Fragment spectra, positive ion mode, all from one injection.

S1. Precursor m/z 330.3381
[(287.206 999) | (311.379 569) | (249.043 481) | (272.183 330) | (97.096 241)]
Ion formula probably C20H44NO2+. Much of the strong signal is not assigned to this ion. It comes off at 10.9 min.

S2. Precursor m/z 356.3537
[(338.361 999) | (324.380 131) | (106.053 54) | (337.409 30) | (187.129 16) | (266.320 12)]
The ion is C22H46NO2+. Much of the strong signal is not assigned to this ion. It comes off at 11.0 min.

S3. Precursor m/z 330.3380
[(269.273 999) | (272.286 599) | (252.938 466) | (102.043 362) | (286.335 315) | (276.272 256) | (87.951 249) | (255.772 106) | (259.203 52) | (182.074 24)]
The ion is C20H44NO2+. Much of the strong signal is not assigned to this ion. It comes off at 11.1 min.

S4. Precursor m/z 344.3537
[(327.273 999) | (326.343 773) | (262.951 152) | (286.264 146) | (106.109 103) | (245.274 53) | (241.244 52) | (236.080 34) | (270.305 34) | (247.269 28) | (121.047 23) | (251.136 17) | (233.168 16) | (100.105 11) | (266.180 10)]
Ion formula probably C21H46NO2+. Much of the strong signal is not assigned to this ion. It comes off at 11.1 min.

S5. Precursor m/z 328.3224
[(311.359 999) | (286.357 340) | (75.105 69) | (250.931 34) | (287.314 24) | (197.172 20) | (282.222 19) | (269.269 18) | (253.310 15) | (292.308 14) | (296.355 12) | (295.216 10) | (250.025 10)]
The ion is C20H42NO2+. Much of the strong signal is not assigned to this ion. It comes off at 11.1 min.

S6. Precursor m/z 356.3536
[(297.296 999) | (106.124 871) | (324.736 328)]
The ion is C22H46NO2+. It comes off at 11.1 min.

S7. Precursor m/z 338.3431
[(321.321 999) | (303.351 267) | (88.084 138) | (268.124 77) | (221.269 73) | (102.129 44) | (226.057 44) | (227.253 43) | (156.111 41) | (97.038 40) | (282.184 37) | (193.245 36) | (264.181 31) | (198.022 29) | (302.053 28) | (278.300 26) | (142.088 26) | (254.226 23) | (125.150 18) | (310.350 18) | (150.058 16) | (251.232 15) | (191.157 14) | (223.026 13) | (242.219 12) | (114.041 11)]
Ion formula probably C22H44NO+. It comes off at 11.2 min.

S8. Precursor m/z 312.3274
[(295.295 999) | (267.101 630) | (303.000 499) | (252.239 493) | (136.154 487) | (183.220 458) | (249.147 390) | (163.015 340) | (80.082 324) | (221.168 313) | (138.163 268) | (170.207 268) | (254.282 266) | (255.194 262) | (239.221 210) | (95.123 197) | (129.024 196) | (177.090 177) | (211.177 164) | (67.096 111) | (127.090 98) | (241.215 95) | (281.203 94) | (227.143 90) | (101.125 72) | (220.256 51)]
Ion formula probably C20H42NO+. A better scan would help confirm this. Much of the strong signal is not assigned to this ion. It comes off at 11.2 min.

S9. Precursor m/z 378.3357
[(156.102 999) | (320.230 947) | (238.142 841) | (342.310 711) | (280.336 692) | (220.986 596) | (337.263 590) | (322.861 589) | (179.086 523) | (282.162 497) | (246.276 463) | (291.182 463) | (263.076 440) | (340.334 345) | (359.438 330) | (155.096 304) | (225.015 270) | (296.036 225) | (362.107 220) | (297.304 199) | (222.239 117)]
Ion formula probably C22H45NNaO2+. Another ion of the same compound would help confirm this. Much of the strong signal is not assigned to this ion. It comes off at 11.2 min.

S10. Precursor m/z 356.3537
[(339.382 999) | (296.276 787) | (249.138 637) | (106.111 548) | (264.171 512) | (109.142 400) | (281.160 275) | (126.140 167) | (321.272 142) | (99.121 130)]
Ion formula probably C22H46NO2+. Much of the strong signal is not assigned to this ion. It comes off at 11.3 min.

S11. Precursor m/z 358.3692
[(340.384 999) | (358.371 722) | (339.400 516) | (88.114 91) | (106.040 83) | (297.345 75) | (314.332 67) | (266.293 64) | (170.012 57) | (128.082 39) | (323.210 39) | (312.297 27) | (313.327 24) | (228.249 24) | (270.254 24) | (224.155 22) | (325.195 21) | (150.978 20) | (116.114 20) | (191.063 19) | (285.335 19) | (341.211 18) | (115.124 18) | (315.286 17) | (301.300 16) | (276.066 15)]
Ion formula probably C22H48NO2+. It comes off at 11.3 min.

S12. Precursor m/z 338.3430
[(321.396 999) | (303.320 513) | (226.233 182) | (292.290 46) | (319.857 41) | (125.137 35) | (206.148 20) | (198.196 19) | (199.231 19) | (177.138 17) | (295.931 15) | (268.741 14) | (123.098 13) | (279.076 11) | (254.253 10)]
Ion formula probably C22H44NO+. A better scan would help confirm this. Much of the strong signal is not assigned to this ion. It comes off at 11.4 min.

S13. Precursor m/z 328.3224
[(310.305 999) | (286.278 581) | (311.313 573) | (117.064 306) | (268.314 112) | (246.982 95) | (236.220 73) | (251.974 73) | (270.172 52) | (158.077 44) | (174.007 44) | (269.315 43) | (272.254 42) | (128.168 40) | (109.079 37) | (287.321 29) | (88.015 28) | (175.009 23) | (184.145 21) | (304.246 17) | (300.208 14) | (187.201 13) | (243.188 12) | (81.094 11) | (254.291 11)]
Ion formula probably C20H42NO2+. Much of the strong signal is not assigned to this ion. It comes off at 11.4 min.

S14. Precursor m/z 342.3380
[(342.338 999) [C21H44NO2+ precursor] | (324.328 330) [C21H42NO+ (loss of H2O)] | (325.313 73) | (283.264 19) [C18H35O2+ (loss of C3H9N)] | (123.042 15) | (292.355 12) | (215.075 11) | (295.860 11) | (227.140 10) | (105.012 10) | (328.329 10) | (111.151 10) | (141.832 10) | (199.229 9)]
Ion formula probably C21H44NO2+. A better scan would help confirm this. It comes off at 11.4 min.

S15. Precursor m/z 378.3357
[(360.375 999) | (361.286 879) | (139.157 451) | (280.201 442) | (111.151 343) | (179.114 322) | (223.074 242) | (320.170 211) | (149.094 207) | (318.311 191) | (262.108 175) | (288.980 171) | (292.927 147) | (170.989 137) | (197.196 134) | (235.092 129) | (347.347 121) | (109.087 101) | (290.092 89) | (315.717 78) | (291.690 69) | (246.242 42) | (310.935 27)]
The ion is C22H45NNaO2+. Another ion of the same compound would help confirm this. Much of the strong signal is not assigned to this ion. It comes off at 11.4 min.

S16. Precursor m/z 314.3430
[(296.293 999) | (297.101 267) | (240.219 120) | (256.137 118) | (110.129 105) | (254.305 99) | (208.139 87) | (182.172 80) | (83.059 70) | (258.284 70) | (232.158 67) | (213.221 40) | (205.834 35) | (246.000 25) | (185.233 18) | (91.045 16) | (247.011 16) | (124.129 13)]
Ion formula probably C20H44NO+. A better scan would help confirm this. Much of the strong signal is not assigned to this ion. It comes off at 11.4 min.

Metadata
Organism: Homo sapiens
MS platform: LTQ Orbitrap Velos
Study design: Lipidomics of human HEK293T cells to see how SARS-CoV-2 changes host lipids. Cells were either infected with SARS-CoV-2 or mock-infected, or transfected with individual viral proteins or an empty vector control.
Treatment: viral protein NSP13 plasmid
Strain: HEK293T
Material: cells
Time: 48 h
Project: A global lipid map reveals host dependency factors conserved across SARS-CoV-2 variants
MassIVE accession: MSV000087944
